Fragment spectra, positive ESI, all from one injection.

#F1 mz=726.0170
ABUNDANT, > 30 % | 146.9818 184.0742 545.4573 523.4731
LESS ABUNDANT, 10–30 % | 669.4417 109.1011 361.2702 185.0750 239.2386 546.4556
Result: By mass alone: 109.1011 C8H13+. RT 6.6 min.

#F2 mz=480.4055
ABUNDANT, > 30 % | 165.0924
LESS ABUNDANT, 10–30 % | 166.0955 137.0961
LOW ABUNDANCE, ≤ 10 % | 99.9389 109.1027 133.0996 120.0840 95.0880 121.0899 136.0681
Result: Best ion formula, uncertain: C29H54NO4+. A better scan would help confirm this. RT 5.6 min.

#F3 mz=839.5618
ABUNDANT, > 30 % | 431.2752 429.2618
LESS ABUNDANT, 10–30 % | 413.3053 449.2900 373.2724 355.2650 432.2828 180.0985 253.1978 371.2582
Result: Best ion formula, uncertain: C48H80NaO10+. (p = 0.81). RT 2.6 min.
Fragment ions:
- m/z 355.2650 C24H35O2+

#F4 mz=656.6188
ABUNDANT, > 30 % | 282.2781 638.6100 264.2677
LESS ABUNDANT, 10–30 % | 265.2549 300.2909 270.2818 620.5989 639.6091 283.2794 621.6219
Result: Likely formula C40H81NO5 ([M+H]+, ion C40H82NO5+). (p = 0.98). RT 6.9 min.
Fragment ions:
- m/z 264.2677 C18H34N+
- m/z 282.2781 C18H36NO+
- m/z 300.2909 C18H38NO2+
- m/z 620.5989 C40H78NO3+ loss of 2 H2O
- m/z 638.6100 C40H80NO4+ loss of H2O

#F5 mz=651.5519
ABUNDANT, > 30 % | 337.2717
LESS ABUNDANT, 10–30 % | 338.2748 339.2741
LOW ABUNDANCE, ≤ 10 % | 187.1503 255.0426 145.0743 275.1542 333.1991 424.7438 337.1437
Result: Composition C38H76NaO6+; not identified further. A better scan would help confirm this. (p = 0.92). RT 5.7 min.

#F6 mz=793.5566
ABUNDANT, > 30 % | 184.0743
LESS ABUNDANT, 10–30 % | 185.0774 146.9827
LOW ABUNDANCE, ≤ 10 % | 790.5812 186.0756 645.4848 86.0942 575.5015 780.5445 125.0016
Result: Best ion formula, uncertain: C45H79NO8P+. RT 6.0 min.

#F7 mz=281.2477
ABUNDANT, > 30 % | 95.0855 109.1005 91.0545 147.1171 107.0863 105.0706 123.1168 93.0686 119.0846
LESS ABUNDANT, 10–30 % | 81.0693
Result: Composition C18H33O2+; not identified further. A better scan would help confirm this. (p = 0.95). RT 4.0 min.
Fragment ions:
- m/z 81.0693 C6H9+
- m/z 91.0545 C7H7+
- m/z 95.0855 C7H11+
- m/z 105.0706 C8H9+
- m/z 107.0863 C8H11+
- m/z 109.1005 C8H13+
- m/z 119.0846 C9H11+
- m/z 123.1168 C9H15+
- m/z 147.1171 C11H15+

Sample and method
Species: Mus musculus
Mass spectrometer: impact
Genotype: ApoE knockout
Material: feces
Data set: ApoE-Knockout Mice Hypoxia Antibiotics
Repository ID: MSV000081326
